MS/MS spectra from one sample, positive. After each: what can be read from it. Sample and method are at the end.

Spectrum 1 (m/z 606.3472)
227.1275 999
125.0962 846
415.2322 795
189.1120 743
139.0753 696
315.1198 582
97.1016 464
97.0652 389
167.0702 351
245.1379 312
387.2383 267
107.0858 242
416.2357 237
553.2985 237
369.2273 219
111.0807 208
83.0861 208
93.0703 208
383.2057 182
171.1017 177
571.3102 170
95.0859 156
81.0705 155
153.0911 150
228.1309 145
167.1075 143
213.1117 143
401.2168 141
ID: Ion formula probably C29H52NO12+. RT 263 s.
Peak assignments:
- 571.3102 C29H47O11+ (H2O + NH3 lost)
- 553.2985 C29H45O10+ (2 H2O + NH3 lost)
- 415.2322 C21H35O8+ (C8H17NO4 lost)
- 401.2168 C20H33O8+
- 387.2383 C20H35O7+
- 383.2057 C20H31O7+
- 369.2273 C20H33O6+
- 245.1379 C12H21O5+
- 227.1275 C12H19O4+
- 213.1117 C11H17O4+
- 189.1120 C9H17O4+
- 171.1017 C9H15O3+
- 167.1075 C10H15O2+
- 167.0702 C9H11O3+
- 153.0911 C9H13O2+
- 139.0753 C8H11O2+
- 111.0807 C7H11O+
- 107.0858 C8H11+
- 97.1016 C7H13+
- 97.0652 C6H9O+
- 95.0859 C7H11+
- 93.0703 C7H9+
- 83.0861 C6H11+
- 81.0705 C6H9+

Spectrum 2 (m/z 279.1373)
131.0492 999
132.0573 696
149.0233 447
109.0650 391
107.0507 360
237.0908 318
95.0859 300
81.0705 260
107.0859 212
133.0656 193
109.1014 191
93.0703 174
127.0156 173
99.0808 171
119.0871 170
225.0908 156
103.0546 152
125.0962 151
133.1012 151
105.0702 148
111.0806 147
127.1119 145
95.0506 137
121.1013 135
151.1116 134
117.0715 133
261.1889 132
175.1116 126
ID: Losses from the precursor: C3H6 to 237.0908. By mass alone: 127.1119 C8H15O+, 111.0806 C7H11O+, 109.1014 C8H13+, 109.0650 C7H9O+, 107.0859 C8H11+, 105.0702 C8H9+, 103.0546 C8H7+, 99.0808 C6H11O+, 95.0859 C7H11+, 93.0703 C7H9+, 81.0705 C6H9+. Tentative formulas, best first: C11H23N2O4S+ 0.24. RT 263 s.

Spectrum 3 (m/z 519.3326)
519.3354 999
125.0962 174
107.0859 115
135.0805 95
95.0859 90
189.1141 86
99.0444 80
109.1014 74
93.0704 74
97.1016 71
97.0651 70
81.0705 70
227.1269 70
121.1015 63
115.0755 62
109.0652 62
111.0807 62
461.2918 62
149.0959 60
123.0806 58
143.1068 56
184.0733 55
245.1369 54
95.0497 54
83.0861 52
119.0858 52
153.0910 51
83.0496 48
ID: Tentative formulas, best first: C30H47O7+ 0.87; C31H43N4O3+ 0.10. Top candidate: [M+H]+ of C30H46O7. If C30H47O7+: fragment formulas: 461.2918 C27H41O6+, 227.1269 C12H19O4+, 153.0910 C9H13O2+, 143.1068 C8H15O2+, 119.0858 C9H11+, 115.0755 C6H11O2+, 111.0807 C7H11O+, 109.1014 C8H13+, 109.0652 C7H9O+, 107.0859 C8H11+, 99.0444 C5H7O2+, 97.1016 C7H13+, 97.0651 C6H9O+, 95.0859 C7H11+, 95.0497 C6H7O+, 93.0704 C7H9+, 83.0861 C6H11+, 83.0496 C5H7O+, 81.0705 C6H9+. RT 263 s.

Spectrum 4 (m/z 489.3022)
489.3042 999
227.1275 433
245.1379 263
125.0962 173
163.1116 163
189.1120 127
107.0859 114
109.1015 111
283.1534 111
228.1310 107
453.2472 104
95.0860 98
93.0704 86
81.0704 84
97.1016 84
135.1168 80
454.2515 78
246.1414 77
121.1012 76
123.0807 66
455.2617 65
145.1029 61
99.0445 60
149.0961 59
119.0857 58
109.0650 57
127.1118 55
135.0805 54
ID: Ion formula probably C23H46NaO9+. Another ion of the same compound would help confirm this. RT 264 s.
Peak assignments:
- 489.3042 C23H46NaO9+ precursor
- 245.1379 C12H21O5+
- 227.1275 C12H19O4+
- 189.1120 C9H17O4+
- 163.1116 C11H15O+
- 135.1168 C10H15+
- 127.1118 C8H15O+
- 119.0857 C9H11+
- 109.1015 C8H13+
- 109.0650 C7H9O+
- 107.0859 C8H11+
- 99.0445 C5H7O2+
- 97.1016 C7H13+
- 95.0860 C7H11+
- 93.0704 C7H9+
- 81.0704 C6H9+

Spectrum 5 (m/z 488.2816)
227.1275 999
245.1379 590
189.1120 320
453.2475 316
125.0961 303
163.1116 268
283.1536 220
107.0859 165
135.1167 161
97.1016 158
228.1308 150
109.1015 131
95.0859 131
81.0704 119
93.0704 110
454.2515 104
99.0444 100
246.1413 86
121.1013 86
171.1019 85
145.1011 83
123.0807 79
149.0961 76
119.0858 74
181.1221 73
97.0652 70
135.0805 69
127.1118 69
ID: By mass alone: 171.1019 C9H15O3+, 145.1011 C11H13+, 135.1167 C10H15+, 127.1118 C8H15O+, 119.0858 C9H11+, 109.1015 C8H13+, 107.0859 C8H11+, 99.0444 C5H7O2+, 97.1016 C7H13+, 97.0652 C6H9O+, 95.0859 C7H11+, 93.0704 C7H9+, 81.0704 C6H9+. RT 264 s.

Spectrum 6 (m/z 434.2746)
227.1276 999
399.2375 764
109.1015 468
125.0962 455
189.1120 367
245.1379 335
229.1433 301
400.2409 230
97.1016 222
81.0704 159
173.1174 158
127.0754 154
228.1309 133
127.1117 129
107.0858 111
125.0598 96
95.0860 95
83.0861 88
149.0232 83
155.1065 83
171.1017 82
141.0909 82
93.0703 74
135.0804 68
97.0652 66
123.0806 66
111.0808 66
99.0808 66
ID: C21H40NO8+; most likely C21H36O8 as [M+NH4]+. No structure assigned. RT 264 s.
Peak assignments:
- 399.2375 C21H35O7+ (H2O + NH3 lost)
- 245.1379 C12H21O5+ (C9H19NO3 lost)
- 229.1433 C12H21O4+
- 227.1276 C12H19O4+
- 189.1120 C9H17O4+
- 173.1174 C9H17O3+
- 171.1017 C9H15O3+
- 155.1065 C9H15O2+
- 149.0232 C8H5O3+
- 141.0909 C8H13O2+
- 127.1117 C8H15O+
- 127.0754 C7H11O2+
- 125.0598 C7H9O2+
- 111.0808 C7H11O+
- 109.1015 C8H13+
- 107.0858 C8H11+
- 99.0808 C6H11O+
- 97.1016 C7H13+
- 97.0652 C6H9O+
- 95.0860 C7H11+
- 93.0703 C7H9+
- 83.0861 C6H11+
- 81.0704 C6H9+

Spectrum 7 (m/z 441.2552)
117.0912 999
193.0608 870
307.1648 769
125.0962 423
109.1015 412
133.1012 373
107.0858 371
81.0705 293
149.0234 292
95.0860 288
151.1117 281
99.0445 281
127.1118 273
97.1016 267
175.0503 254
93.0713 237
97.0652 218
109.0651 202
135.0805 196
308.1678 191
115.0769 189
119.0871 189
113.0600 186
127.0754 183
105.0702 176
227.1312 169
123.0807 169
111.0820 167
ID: By mass alone: 151.1117 C10H15O+, 127.1118 C8H15O+, 127.0754 C7H11O2+, 117.0912 C6H13O2+, 113.0600 C6H9O2+, 109.1015 C8H13+, 109.0651 C7H9O+, 107.0858 C8H11+, 105.0702 C8H9+, 99.0445 C5H7O2+, 97.1016 C7H13+, 97.0652 C6H9O+, 95.0860 C7H11+, 81.0705 C6H9+. RT 264 s.

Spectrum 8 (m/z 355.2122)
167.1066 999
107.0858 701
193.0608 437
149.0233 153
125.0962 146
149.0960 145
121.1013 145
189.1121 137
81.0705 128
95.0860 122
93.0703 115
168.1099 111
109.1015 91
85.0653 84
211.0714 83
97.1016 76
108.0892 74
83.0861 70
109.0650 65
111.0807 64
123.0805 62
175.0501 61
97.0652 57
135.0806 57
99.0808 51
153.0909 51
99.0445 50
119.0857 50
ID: Ion formula probably C19H31O6+. RT 265 s.
Peak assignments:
- 189.1121 C9H17O4+ (C10H14O2 lost)
- 167.1066 C10H15O2+ (C9H16O4 lost)
- 153.0909 C9H13O2+
- 149.0233 C8H5O3+
- 119.0857 C9H11+
- 111.0807 C7H11O+
- 109.1015 C8H13+
- 109.0650 C7H9O+
- 107.0858 C8H11+
- 99.0808 C6H11O+
- 99.0445 C5H7O2+
- 97.1016 C7H13+
- 97.0652 C6H9O+
- 95.0860 C7H11+
- 93.0703 C7H9+
- 85.0653 C5H9O+
- 83.0861 C6H11+
- 81.0705 C6H9+

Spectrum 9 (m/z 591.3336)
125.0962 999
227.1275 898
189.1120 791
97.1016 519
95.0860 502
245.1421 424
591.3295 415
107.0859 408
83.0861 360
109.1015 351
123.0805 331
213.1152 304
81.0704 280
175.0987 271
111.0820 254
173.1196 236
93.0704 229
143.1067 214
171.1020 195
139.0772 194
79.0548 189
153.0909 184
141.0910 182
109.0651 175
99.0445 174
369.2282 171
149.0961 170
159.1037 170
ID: By mass alone: 171.1020 C9H15O3+, 143.1067 C8H15O2+, 141.0910 C8H13O2+, 109.1015 C8H13+, 109.0651 C7H9O+, 107.0859 C8H11+, 99.0445 C5H7O2+, 97.1016 C7H13+, 95.0860 C7H11+, 93.0704 C7H9+, 83.0861 C6H11+, 81.0704 C6H9+, 79.0548 C6H7+. RT 266 s.

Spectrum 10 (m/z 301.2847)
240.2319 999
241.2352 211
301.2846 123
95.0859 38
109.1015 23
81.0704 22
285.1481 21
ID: Likely lauramidopropyl dimethylamine oxide, CCCCCCCCCCCC(=O)NCCC[N+](C)(C)[O-] or a close isomer (C17H36N2O2, [M+H]+). RT 266 s.
Peak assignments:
- 301.2846 C17H37N2O2+ precursor
- 240.2319 C15H30NO+ (C2H7NO lost)
Possible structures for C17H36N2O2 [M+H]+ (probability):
- lauramidopropyl dimethylamine oxide, CCCCCCCCCCCC(=O)NCCC[N+](C)(C)[O-]: 0.76
- none of these: 0.24

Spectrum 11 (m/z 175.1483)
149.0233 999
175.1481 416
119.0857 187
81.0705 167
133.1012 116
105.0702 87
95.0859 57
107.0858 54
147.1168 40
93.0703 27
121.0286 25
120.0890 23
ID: The ion is C13H19+. Another ion of the same compound would help confirm this. Much of the strong signal is not assigned to this ion. RT 267 s.

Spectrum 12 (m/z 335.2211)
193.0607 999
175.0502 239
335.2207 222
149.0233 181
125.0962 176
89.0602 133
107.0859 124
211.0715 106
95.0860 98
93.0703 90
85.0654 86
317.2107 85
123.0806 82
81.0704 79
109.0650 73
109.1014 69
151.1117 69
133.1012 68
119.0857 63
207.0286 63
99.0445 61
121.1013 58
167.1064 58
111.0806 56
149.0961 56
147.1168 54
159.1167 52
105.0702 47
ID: C20H31O4+; most likely C20H30O4 as [M+H]+. No structure assigned. Much of the strong signal is not assigned to this ion. RT 267 s.

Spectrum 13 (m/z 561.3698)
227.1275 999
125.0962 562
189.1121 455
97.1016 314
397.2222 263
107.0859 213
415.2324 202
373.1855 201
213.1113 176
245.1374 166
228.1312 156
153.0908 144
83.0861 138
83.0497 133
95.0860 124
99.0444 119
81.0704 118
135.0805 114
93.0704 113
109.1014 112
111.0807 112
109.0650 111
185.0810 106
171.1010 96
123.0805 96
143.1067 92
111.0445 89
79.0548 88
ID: By mass alone: 143.1067 C8H15O2+, 111.0807 C7H11O+, 111.0445 C6H7O2+, 109.1014 C8H13+, 109.0650 C7H9O+, 107.0859 C8H11+, 99.0444 C5H7O2+, 97.1016 C7H13+, 95.0860 C7H11+, 93.0704 C7H9+, 83.0861 C6H11+, 83.0497 C5H7O+, 81.0704 C6H9+, 79.0548 C6H7+. RT 267 s.

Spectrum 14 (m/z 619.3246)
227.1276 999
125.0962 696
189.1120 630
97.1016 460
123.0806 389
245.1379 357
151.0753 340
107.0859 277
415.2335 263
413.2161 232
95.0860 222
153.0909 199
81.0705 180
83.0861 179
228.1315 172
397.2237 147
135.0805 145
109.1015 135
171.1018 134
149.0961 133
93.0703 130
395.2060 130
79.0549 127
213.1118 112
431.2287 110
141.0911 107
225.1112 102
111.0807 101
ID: By mass alone: 171.1018 C9H15O3+, 141.0911 C8H13O2+, 111.0807 C7H11O+, 109.1015 C8H13+, 107.0859 C8H11+, 97.1016 C7H13+, 95.0860 C7H11+, 93.0703 C7H9+, 83.0861 C6H11+, 81.0705 C6H9+, 79.0549 C6H7+. Tentative formulas, best first: C37H47O8+ 0.19. RT 267 s.

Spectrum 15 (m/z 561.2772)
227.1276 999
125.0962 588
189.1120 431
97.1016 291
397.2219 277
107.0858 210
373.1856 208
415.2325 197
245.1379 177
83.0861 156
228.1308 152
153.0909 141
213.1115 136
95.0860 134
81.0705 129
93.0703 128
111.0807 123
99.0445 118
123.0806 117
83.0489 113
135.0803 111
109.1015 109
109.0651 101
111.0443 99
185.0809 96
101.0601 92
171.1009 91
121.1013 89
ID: By mass alone: 111.0807 C7H11O+, 111.0443 C6H7O2+, 109.1015 C8H13+, 109.0651 C7H9O+, 107.0858 C8H11+, 101.0601 C5H9O2+, 99.0445 C5H7O2+, 97.1016 C7H13+, 95.0860 C7H11+, 93.0703 C7H9+, 83.0861 C6H11+, 81.0705 C6H9+. Tentative formulas, best first: C24H41N4O11+ 0.09. RT 267 s.

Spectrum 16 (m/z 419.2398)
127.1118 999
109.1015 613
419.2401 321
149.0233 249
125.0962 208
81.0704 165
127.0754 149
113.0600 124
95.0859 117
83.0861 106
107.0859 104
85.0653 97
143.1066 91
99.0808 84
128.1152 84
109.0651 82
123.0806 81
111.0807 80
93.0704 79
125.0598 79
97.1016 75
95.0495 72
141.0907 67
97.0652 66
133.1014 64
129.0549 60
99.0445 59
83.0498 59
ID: Ion formula probably C24H35O6+. RT 268 s.
Peak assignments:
- 419.2401 C24H35O6+ precursor
- 149.0233 C8H5O3+
- 143.1066 C8H15O2+
- 141.0907 C8H13O2+
- 129.0549 C6H9O3+
- 127.1118 C8H15O+
- 127.0754 C7H11O2+
- 125.0598 C7H9O2+
- 113.0600 C6H9O2+
- 111.0807 C7H11O+
- 109.1015 C8H13+
- 109.0651 C7H9O+
- 107.0859 C8H11+
- 99.0808 C6H11O+
- 99.0445 C5H7O2+
- 97.1016 C7H13+
- 97.0652 C6H9O+
- 95.0859 C7H11+
- 95.0495 C6H7O+
- 93.0704 C7H9+
- 85.0653 C5H9O+
- 83.0861 C6H11+
- 83.0498 C5H7O+
- 81.0704 C6H9+

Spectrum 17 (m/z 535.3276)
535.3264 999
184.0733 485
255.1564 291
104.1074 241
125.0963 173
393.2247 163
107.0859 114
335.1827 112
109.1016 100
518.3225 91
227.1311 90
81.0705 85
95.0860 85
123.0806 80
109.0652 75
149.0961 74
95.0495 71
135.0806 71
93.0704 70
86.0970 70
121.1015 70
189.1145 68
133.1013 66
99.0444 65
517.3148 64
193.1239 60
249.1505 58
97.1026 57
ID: By mass alone: 109.1016 C8H13+, 109.0652 C7H9O+, 107.0859 C8H11+, 104.1074 C5H14NO+, 99.0444 C5H7O2+, 95.0860 C7H11+, 95.0495 C6H7O+, 93.0704 C7H9+, 86.0970 C5H12N+, 81.0705 C6H9+. RT 268 s.

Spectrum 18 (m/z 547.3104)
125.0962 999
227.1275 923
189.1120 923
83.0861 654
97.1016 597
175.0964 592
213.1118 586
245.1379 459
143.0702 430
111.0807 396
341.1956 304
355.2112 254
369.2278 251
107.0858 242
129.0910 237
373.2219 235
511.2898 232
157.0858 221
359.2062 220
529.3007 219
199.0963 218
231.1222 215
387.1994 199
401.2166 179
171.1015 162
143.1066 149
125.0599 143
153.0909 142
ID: Ion formula probably C27H47O11+. RT 268 s.
Peak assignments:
- 529.3007 C27H45O10+ (H2O lost)
- 511.2898 C27H43O9+ (2 H2O lost)
- 401.2166 C20H33O8+ (C7H14O3 lost)
- 373.2219 C19H33O7+ (C8H14O4 lost)
- 369.2278 C20H33O6+ (C7H14O5 lost)
- 359.2062 C18H31O7+ (C9H16O4 lost)
- 355.2112 C19H31O6+ (C8H16O5 lost)
- 341.1956 C18H29O6+
- 245.1379 C12H21O5+
- 231.1222 C11H19O5+
- 227.1275 C12H19O4+
- 213.1118 C11H17O4+
- 199.0963 C10H15O4+
- 189.1120 C9H17O4+
- 175.0964 C8H15O4+
- 171.1015 C9H15O3+
- 157.0858 C8H13O3+
- 153.0909 C9H13O2+
- 143.1066 C8H15O2+
- 143.0702 C7H11O3+
- 129.0910 C7H13O2+
- 125.0599 C7H9O2+
- 111.0807 C7H11O+
- 107.0858 C8H11+
- 97.1016 C7H13+
- 83.0861 C6H11+

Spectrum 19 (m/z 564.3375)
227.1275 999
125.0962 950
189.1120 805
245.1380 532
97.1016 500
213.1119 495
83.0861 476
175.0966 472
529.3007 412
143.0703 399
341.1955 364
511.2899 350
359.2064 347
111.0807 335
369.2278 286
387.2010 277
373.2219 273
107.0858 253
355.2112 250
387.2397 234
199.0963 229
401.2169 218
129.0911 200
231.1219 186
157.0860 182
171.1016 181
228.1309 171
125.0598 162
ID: Ion formula probably C27H50NO11+. RT 268 s.
Peak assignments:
- 529.3007 C27H45O10+ (H2O + NH3 lost)
- 511.2899 C27H43O9+ (2 H2O + NH3 lost)
- 401.2169 C20H33O8+ (C7H17NO3 lost)
- 387.2397 C20H35O7+ (C7H15NO4 lost)
- 387.2010 C19H31O8+ (C8H19NO3 lost)
- 373.2219 C19H33O7+ (C8H17NO4 lost)
- 369.2278 C20H33O6+ (C7H17NO5 lost)
- 359.2064 C18H31O7+
- 355.2112 C19H31O6+
- 341.1955 C18H29O6+
- 245.1380 C12H21O5+
- 231.1219 C11H19O5+
- 227.1275 C12H19O4+
- 213.1119 C11H17O4+
- 199.0963 C10H15O4+
- 189.1120 C9H17O4+
- 175.0966 C8H15O4+
- 171.1016 C9H15O3+
- 157.0860 C8H13O3+
- 143.0703 C7H11O3+
- 129.0911 C7H13O2+
- 125.0598 C7H9O2+
- 111.0807 C7H11O+
- 107.0858 C8H11+
- 97.1016 C7H13+
- 83.0861 C6H11+

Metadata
Listed for the study as a whole: Homo sapiens, environmental samples
Acquired on: Orbitrap (Q-Exactive)
Preparation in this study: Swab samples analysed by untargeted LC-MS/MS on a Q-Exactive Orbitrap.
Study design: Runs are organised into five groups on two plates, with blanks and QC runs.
Run details: material: swab
